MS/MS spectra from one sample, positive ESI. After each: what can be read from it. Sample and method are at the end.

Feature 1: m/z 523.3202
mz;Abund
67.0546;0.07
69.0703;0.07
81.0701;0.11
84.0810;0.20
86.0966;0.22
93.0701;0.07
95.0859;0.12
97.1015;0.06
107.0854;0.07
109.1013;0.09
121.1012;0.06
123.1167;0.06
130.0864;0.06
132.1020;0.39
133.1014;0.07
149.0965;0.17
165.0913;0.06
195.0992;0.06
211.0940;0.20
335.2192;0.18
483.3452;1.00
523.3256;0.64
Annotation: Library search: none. No confident formula. Small ions: 149.0965 C10H13O+, 133.1014 C10H13+, 123.1167 C9H15+, 121.1012 C9H13+, 109.1013 C8H13+, 107.0854 C8H11+, 97.1015 C7H13+, 95.0859 C7H11+, 93.0701 C7H9+, 86.0966 C5H12N+, 84.0810 C5H10N+, 81.0701 C6H9+, 69.0703 C5H9+, 67.0546 C5H7+. Eluted at 297 s.

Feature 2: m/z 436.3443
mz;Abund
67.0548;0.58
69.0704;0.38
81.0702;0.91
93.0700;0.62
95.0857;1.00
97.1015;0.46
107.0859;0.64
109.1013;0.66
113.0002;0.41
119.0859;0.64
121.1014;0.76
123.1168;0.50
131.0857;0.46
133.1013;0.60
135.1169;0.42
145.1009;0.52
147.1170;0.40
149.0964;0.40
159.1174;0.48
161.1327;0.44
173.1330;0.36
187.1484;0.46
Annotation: Tentative composition C26H46NO4+. This scan alone may not settle the call. (p = 0.87). Eluted at 300 s.
Peaks: 67.0548 C5H7+; 69.0704 C5H9+; 81.0702 C6H9+; 93.0700 C7H9+; 95.0857 C7H11+; 97.1015 C7H13+; 107.0859 C8H11+; 109.1013 C8H13+; 119.0859 C9H11+; 121.1014 C9H13+; 123.1168 C9H15+; 131.0857 C10H11+; 133.1013 C10H13+; 135.1169 C10H15+; 145.1009 C11H13+; 147.1170 C11H15+; 149.0964 C10H13O+; 159.1174 C12H15+; 161.1327 C12H17+; 173.1330 C13H17+; 187.1484 C14H19+

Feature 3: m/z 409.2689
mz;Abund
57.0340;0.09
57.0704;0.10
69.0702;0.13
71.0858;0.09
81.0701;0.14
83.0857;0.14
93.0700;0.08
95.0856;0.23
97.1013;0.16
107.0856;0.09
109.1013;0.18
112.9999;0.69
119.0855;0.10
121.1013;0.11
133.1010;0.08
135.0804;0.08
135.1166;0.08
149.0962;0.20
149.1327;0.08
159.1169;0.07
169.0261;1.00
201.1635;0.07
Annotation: Tentative composition C20H42O6P+. This scan alone may not settle the call. (p = 0.69). Eluted at 305 s.
Chance of each structure for C20H41O6P [M+H]+: 0.12 CCCCCCCCCCCCCCCC1OCC(COP(=O)(O)OC)O1 (in silico); 0.88 other
Peaks: 57.0340 C3H5O+; 57.0704 C4H9+; 69.0702 C5H9+; 71.0858 C5H11+; 81.0701 C6H9+; 83.0857 C6H11+; 93.0700 C7H9+; 95.0856 C7H11+; 97.1013 C7H13+; 107.0856 C8H11+; 109.1013 C8H13+; 112.9999 CH6O4P+; 119.0855 C9H11+; 121.1013 C9H13+; 133.1010 C10H13+; 135.0804 C9H11O+; 135.1166 C10H15+; 149.0962 C10H13O+; 149.1327 C11H17+; 159.1169 C12H15+; 169.0261 C4H10O5P+; 201.1635 C15H21+

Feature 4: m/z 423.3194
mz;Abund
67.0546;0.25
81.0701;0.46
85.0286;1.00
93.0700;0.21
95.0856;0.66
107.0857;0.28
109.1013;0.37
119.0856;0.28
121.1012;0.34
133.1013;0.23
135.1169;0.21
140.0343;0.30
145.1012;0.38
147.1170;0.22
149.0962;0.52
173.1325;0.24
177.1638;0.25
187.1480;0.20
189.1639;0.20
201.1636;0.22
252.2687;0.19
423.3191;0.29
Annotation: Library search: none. Candidate ion formulas, none certain: C24H43N2O4+ (100% of fragment height). Small ions: 173.1325 C13H17+, 147.1170 C11H15+, 145.1012 C11H13+, 140.0343 C6H6NO3+, 135.1169 C10H15+, 133.1013 C10H13+, 121.1012 C9H13+, 119.0856 C9H11+, 109.1013 C8H13+, 107.0857 C8H11+, 95.0856 C7H11+, 93.0700 C7H9+, 85.0286 C4H5O2+, 81.0701 C6H9+, 67.0546 C5H7+. Eluted at 304 s.

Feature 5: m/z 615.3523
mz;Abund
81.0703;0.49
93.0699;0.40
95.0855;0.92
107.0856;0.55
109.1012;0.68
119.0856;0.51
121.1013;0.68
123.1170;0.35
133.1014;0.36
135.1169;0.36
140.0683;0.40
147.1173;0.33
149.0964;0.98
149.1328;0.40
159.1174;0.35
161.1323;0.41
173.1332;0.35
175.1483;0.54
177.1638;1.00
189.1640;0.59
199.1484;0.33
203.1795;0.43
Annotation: Tentative composition C35H51O9+. (p = 0.70). Eluted at 306 s.
Peaks: 81.0703 C6H9+; 93.0699 C7H9+; 95.0855 C7H11+; 107.0856 C8H11+; 109.1012 C8H13+; 119.0856 C9H11+; 121.1013 C9H13+; 123.1170 C9H15+; 133.1014 C10H13+; 135.1169 C10H15+; 147.1173 C11H15+; 149.0964 C10H13O+; 149.1328 C11H17+; 159.1174 C12H15+; 161.1323 C12H17+; 173.1332 C13H17+; 175.1483 C13H19+; 177.1638 C13H21+; 189.1640 C14H21+; 199.1484 C15H19+; 203.1795 C15H23+

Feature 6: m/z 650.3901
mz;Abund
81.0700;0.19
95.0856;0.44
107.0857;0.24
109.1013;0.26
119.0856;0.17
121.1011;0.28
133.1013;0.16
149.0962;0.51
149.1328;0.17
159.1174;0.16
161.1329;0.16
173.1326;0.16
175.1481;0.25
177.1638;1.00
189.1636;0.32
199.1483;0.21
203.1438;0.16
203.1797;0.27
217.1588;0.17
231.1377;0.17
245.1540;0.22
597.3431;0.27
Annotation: Ion C35H56NO10+, likely [M+NH4]+ of C35H52O10; structure open. (p = 0.87). Eluted at 305 s.
Peaks: 81.0700 C6H9+; 95.0856 C7H11+; 107.0857 C8H11+; 109.1013 C8H13+; 119.0856 C9H11+; 121.1011 C9H13+; 133.1013 C10H13+; 149.0962 C10H13O+; 149.1328 C11H17+; 159.1174 C12H15+; 161.1329 C12H17+; 173.1326 C13H17+; 175.1481 C13H19+; 177.1638 C13H21+; 189.1636 C14H21+; 199.1483 C15H19+; 203.1438 C14H19O+; 203.1797 C15H23+; 217.1588 C15H21O+; 231.1377 C15H19O2+; 245.1540 C16H21O2+; 597.3431 C35H49O8+ loss of 2 H2O + NH3

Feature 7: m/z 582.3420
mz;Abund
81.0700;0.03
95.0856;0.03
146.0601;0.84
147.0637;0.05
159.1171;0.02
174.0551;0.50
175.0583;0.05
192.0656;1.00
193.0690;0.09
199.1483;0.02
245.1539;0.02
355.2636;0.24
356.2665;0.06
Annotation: Ion C34H48NO7+, likely [M+H]+ of C34H47NO7; structure open. Class: Steroids and steroid derivatives. This scan alone may not settle the call. (p = 0.89). Eluted at 302 s.
Chance of each structure for C34H47NO7 [M+H]+: 0.13 CC(CCC(=O)O)C1CCC2C3C(O)CC4CC(OC(=O)CC5C(=O)Nc6ccccc65)CCC4(C)C3CC(O)C12C (in silico); 0.87 other
Peaks: 146.0601 C9H8NO+; 174.0551 C10H8NO2+; 192.0656 C10H10NO3+; 355.2636 C24H35O2+

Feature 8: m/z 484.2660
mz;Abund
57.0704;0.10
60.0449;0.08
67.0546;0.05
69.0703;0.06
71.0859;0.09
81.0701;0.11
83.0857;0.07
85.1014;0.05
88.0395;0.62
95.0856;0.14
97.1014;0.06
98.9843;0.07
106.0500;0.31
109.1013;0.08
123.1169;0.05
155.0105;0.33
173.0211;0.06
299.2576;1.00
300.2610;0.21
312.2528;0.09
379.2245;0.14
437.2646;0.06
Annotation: Tentatively the lipid LPS 15:0 (C21H42NO9P, [M+H]+). (p = 0.59). Eluted at 298 s.
Peaks: 57.0704 C4H9+; 60.0449 C2H6NO+; 67.0546 C5H7+; 69.0703 C5H9+; 71.0859 C5H11+; 81.0701 C6H9+; 83.0857 C6H11+; 85.1014 C6H13+; 88.0395 C3H6NO2+; 95.0856 C7H11+; 97.1014 C7H13+; 98.9843 H4O4P+; 106.0500 C3H8NO3+; 109.1013 C8H13+; 123.1169 C9H15+; 155.0105 C3H8O5P+; 173.0211 C3H10O6P+; 299.2576 C18H35O3+ loss of C3H8NO6P; 312.2528 C18H34NO3+ loss of C3H9O6P; 379.2245 C18H36O6P+ loss of C3H7NO3

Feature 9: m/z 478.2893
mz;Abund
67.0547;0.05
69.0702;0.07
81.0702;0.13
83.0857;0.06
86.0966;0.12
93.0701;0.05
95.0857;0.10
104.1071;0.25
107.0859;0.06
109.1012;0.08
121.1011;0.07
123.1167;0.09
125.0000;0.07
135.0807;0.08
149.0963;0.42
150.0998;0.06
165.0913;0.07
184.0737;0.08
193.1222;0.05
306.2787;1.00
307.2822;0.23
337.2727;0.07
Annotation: Tentative composition C23H45NO7P+. (p = 0.90). Eluted at 302 s.
Peaks: 67.0547 C5H7+; 69.0702 C5H9+; 81.0702 C6H9+; 83.0857 C6H11+; 86.0966 C5H12N+; 93.0701 C7H9+; 95.0857 C7H11+; 104.1071 C5H14NO+; 107.0859 C8H11+; 109.1012 C8H13+; 121.1011 C9H13+; 123.1167 C9H15+; 125.0000 C2H6O4P+; 135.0807 C9H11O+; 149.0963 C10H13O+; 165.0913 C10H13O2+; 184.0737 C5H15NO4P+; 193.1222 C12H17O2+; 306.2787 C20H36NO+ loss of C3H9O6P; 337.2727 C21H37O3+ loss of C2H8NO4P

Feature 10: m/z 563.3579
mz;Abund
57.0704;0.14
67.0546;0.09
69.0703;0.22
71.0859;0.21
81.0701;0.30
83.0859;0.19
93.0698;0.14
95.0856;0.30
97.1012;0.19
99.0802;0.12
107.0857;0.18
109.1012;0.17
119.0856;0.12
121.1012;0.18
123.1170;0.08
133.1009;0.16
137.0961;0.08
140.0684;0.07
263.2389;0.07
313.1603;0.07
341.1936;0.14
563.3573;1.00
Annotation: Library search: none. No confident formula. Small ions: 133.1009 C10H13+, 123.1170 C9H15+, 121.1012 C9H13+, 119.0856 C9H11+, 109.1012 C8H13+, 107.0857 C8H11+, 97.1012 C7H13+, 95.0856 C7H11+, 93.0698 C7H9+, 83.0859 C6H11+, 81.0701 C6H9+, 71.0859 C5H11+, 69.0703 C5H9+, 67.0546 C5H7+, 57.0704 C4H9+. Eluted at 304 s.

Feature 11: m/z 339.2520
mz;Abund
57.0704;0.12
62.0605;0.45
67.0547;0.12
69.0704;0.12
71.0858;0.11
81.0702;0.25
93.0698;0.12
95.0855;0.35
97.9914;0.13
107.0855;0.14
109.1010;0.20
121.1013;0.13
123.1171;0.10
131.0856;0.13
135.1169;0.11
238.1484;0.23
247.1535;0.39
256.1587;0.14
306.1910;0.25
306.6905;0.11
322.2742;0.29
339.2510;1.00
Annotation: The ion is C18H36NaO4+. (p = 0.96). Eluted at 305 s.
Peaks: 57.0704 C4H9+; 67.0547 C5H7+; 69.0704 C5H9+; 71.0858 C5H11+; 81.0702 C6H9+; 93.0698 C7H9+; 95.0855 C7H11+; 107.0855 C8H11+; 109.1010 C8H13+; 121.1013 C9H13+; 123.1171 C9H15+; 131.0856 C10H11+; 135.1169 C10H15+; 339.2510 C18H36NaO4+ (precursor)

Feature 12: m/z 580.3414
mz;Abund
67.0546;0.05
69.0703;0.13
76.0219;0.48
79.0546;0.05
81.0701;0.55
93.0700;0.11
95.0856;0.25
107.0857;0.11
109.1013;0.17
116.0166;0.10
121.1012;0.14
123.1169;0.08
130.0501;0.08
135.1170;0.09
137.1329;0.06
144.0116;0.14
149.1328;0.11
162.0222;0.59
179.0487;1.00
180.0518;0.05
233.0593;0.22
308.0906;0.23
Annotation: Tentative composition C30H50N3O6S+. (p = 0.89). Eluted at 306 s.
Peaks: 67.0546 C5H7+; 69.0703 C5H9+; 76.0219 C2H6NS+; 79.0546 C6H7+; 81.0701 C6H9+; 93.0700 C7H9+; 95.0856 C7H11+; 107.0857 C8H11+; 109.1013 C8H13+; 116.0166 C4H6NOS+; 121.1012 C9H13+; 123.1169 C9H15+; 130.0501 C5H8NO3+; 135.1170 C10H15+; 137.1329 C10H17+; 144.0116 C5H6NO2S+; 149.1328 C11H17+; 162.0222 C5H8NO3S+

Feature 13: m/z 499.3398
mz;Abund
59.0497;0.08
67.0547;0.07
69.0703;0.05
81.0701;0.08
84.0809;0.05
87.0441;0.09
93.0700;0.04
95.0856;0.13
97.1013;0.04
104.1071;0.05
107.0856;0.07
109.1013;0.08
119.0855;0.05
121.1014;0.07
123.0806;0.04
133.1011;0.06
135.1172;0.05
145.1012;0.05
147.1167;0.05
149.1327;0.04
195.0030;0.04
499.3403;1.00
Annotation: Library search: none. No confident formula. Small ions: 149.1327 C11H17+, 147.1167 C11H15+, 145.1012 C11H13+, 135.1172 C10H15+, 133.1011 C10H13+, 121.1014 C9H13+, 119.0855 C9H11+, 109.1013 C8H13+, 107.0856 C8H11+, 104.1071 C5H14NO+, 97.1013 C7H13+, 95.0856 C7H11+, 93.0700 C7H9+, 87.0441 C4H7O2+, 84.0809 C5H10N+, 81.0701 C6H9+, 69.0703 C5H9+, 67.0547 C5H7+, 59.0497 C3H7O+. Eluted at 303 s.

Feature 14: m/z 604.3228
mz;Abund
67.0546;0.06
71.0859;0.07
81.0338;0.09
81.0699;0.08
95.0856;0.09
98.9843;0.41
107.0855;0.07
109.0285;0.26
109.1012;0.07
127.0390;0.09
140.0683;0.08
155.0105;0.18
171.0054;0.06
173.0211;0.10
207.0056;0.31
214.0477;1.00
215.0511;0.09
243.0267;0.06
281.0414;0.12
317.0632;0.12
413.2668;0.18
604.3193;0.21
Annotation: Ion C34H47NNaO7+, likely [M+Na]+ of C34H47NO7; structure open. This scan alone may not settle the call. (p = 0.74). Eluted at 302 s.
Chance of each structure for C34H47NO7 [M+Na]+: 0.14 CC(CCC(=O)O)C1CCC2C3C(O)CC4CC(OC(=O)CC5C(=O)Nc6ccccc65)CCC4(C)C3CC(O)C12C (in silico); 0.86 other
Peaks: 67.0546 C5H7+; 71.0859 C5H11+; 81.0338 C5H5O+; 81.0699 C6H9+; 95.0856 C7H11+; 107.0855 C8H11+; 109.0285 C6H5O2+; 109.1012 C8H13+; 127.0390 C6H7O3+; 140.0683 C5H11NNaO2+; 173.0211 C8H6NaO3+; 214.0477 C10H9NNaO3+; 243.0267 C11H8NaO5+; 281.0414 C14H10NaO5+; 317.0632 C14H14NaO7+; 604.3193 C34H47NNaO7+ (precursor)

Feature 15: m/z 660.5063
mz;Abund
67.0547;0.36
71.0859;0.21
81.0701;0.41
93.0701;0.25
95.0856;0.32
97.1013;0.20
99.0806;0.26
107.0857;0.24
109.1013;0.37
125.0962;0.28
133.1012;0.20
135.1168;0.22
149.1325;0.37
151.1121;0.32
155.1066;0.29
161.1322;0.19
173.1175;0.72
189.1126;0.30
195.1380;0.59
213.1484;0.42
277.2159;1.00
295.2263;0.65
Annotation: Tentative composition C36H70NO9+. Another ion of the same compound would help confirm this. (p = 0.61). Eluted at 303 s.
Peaks: 67.0547 C5H7+; 71.0859 C5H11+; 81.0701 C6H9+; 93.0701 C7H9+; 95.0856 C7H11+; 97.1013 C7H13+; 99.0806 C6H11O+; 107.0857 C8H11+; 109.1013 C8H13+; 125.0962 C8H13O+; 133.1012 C10H13+; 135.1168 C10H15+; 149.1325 C11H17+; 151.1121 C10H15O+; 155.1066 C9H15O2+; 161.1322 C12H17+; 173.1175 C9H17O3+; 189.1126 C9H17O4+; 195.1380 C12H19O2+; 213.1484 C12H21O3+; 277.2159 C18H29O2+; 295.2263 C18H31O3+

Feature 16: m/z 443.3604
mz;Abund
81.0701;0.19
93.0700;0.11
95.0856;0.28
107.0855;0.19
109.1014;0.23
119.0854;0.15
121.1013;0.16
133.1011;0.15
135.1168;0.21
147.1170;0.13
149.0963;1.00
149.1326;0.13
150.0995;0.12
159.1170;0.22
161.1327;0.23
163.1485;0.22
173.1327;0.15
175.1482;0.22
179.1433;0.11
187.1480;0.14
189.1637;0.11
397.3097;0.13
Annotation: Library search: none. Candidate ion formulas, none certain: C23H47N4O4+ (96% of fragment height). Small ions: 173.1327 C13H17+, 163.1485 C12H19+, 161.1327 C12H17+, 159.1170 C12H15+, 149.1326 C11H17+, 147.1170 C11H15+, 135.1168 C10H15+, 133.1011 C10H13+, 121.1013 C9H13+, 119.0854 C9H11+, 109.1014 C8H13+, 107.0855 C8H11+, 95.0856 C7H11+, 93.0700 C7H9+, 81.0701 C6H9+. Eluted at 301 s.

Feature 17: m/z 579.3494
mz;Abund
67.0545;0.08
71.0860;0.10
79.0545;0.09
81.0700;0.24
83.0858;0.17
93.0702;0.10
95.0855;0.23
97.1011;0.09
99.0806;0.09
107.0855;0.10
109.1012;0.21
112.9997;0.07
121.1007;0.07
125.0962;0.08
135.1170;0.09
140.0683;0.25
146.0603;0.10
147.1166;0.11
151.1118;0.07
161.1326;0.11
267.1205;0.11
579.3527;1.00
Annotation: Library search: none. No confident formula. Small ions: 161.1326 C12H17+, 147.1166 C11H15+, 135.1170 C10H15+, 121.1007 C9H13+, 109.1012 C8H13+, 107.0855 C8H11+, 97.1011 C7H13+, 95.0855 C7H11+, 93.0702 C7H9+, 83.0858 C6H11+, 81.0700 C6H9+, 79.0545 C6H7+, 71.0860 C5H11+, 67.0545 C5H7+. Eluted at 297 s.

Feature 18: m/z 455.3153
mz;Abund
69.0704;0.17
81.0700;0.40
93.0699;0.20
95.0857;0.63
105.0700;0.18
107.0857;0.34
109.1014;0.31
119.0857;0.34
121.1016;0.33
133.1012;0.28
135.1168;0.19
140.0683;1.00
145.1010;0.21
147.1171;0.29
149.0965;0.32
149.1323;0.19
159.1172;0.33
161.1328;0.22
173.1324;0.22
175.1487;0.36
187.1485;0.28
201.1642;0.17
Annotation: The ion is C29H43O4+. (p = 1.00). Eluted at 300 s.
Peaks: 69.0704 C5H9+; 81.0700 C6H9+; 93.0699 C7H9+; 95.0857 C7H11+; 105.0700 C8H9+; 107.0857 C8H11+; 109.1014 C8H13+; 119.0857 C9H11+; 121.1016 C9H13+; 133.1012 C10H13+; 135.1168 C10H15+; 145.1010 C11H13+; 147.1171 C11H15+; 149.0965 C10H13O+; 149.1323 C11H17+; 159.1172 C12H15+; 161.1328 C12H17+; 173.1324 C13H17+; 175.1487 C13H19+; 187.1485 C14H19+; 201.1642 C15H21+

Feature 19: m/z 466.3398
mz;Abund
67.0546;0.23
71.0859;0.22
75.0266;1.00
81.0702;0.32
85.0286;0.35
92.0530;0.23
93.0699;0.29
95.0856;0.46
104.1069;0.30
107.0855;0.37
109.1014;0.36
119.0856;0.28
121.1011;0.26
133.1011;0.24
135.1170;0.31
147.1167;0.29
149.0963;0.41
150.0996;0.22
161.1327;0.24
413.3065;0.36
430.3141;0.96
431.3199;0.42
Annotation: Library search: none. No confident formula. Small ions: 161.1327 C12H17+, 147.1167 C11H15+, 135.1170 C10H15+, 133.1011 C10H13+, 121.1011 C9H13+, 119.0856 C9H11+, 109.1014 C8H13+, 107.0855 C8H11+, 104.1069 C5H14NO+, 95.0856 C7H11+, 93.0699 C7H9+, 85.0286 C4H5O2+, 81.0702 C6H9+, 71.0859 C5H11+, 67.0546 C5H7+. Eluted at 304 s.

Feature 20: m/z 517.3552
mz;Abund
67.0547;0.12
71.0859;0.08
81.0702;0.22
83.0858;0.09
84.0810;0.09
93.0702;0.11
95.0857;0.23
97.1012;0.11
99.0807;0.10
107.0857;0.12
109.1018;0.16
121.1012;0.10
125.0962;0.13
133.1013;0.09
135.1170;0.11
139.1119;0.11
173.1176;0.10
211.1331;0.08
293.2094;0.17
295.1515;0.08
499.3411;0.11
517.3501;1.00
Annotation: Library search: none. No confident formula. Small ions: 135.1170 C10H15+, 133.1013 C10H13+, 121.1012 C9H13+, 109.1018 C8H13+, 107.0857 C8H11+, 99.0807 C6H11O+, 97.1012 C7H13+, 95.0857 C7H11+, 93.0702 C7H9+, 84.0810 C5H10N+, 83.0858 C6H11+, 81.0702 C6H9+, 71.0859 C5H11+, 67.0547 C5H7+. Eluted at 302 s.

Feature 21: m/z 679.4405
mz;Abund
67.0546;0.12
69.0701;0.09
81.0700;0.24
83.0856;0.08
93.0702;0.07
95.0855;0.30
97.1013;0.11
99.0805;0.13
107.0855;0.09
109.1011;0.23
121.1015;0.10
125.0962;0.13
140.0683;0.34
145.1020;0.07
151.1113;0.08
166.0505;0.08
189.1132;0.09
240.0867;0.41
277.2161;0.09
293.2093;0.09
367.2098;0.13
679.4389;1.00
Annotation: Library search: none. No confident formula. Small ions: 145.1020 C11H13+, 121.1015 C9H13+, 109.1011 C8H13+, 107.0855 C8H11+, 97.1013 C7H13+, 95.0855 C7H11+, 93.0702 C7H9+, 83.0856 C6H11+, 81.0700 C6H9+, 69.0701 C5H9+, 67.0546 C5H7+. Eluted at 304 s.

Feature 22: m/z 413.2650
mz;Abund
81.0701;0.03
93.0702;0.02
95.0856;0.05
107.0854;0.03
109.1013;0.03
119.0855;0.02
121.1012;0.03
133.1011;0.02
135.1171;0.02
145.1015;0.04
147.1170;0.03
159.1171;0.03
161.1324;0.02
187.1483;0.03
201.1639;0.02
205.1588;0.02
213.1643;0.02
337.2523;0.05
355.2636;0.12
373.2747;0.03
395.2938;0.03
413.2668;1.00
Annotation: Ion C24H38NaO4+, likely [M+Na]+ of C24H38O4; structure open. Class: Steroids and steroid derivatives. (p = 0.98). Eluted at 299 s.
Chance of each structure for C24H38O4 [M+Na]+: 0.21 Apocholic acid, CC(CCC(=O)O)C1CCC2=C3CCC4CC(O)CCC4(C)C3CC(O)C21C; 0.19 3a,7k-chenodeoxy-cholic-acid, CC(CCC(=O)O)C1CCC2C3C(=O)CC4CC(O)CCC4(C)C3CCC12C; 0.06 6beta-Hydroxy-3-oxo-5beta-cholan-24-oic Acid, CC(CCC(=O)O)C1CCC2C3CC(O)C4CC(=O)CCC4(C)C3CCC12C; 0.06 3beta-Hydroxy-11-oxo-5beta-cholan-24-oic Acid, CC(CCC(=O)O)C1CCC2C3CCC4CC(O)CCC4(C)C3C(=O)CC12C; 0.48 other
Peaks: 81.0701 C6H9+; 93.0702 C7H9+; 95.0856 C7H11+; 107.0854 C8H11+; 109.1013 C8H13+; 119.0855 C9H11+; 121.1012 C9H13+; 133.1011 C10H13+; 135.1171 C10H15+; 145.1015 C11H13+; 147.1170 C11H15+; 159.1171 C12H15+; 161.1324 C12H17+; 187.1483 C14H19+; 201.1639 C15H21+; 205.1588 C14H21O+; 213.1643 C16H21+; 355.2636 C24H35O2+ loss of H3NaO2; 373.2747 C24H37O3+ loss of HNaO; 413.2668 C24H38NaO4+ (precursor)

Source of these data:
Source: Mus musculus
Instrument: Q Exactive
Strain: C57BL/6N
Method: C18 UHPLC, Q Exactive, positive mode
Material: feces
Data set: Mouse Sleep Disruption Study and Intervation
Keywords: Sleep Disruption
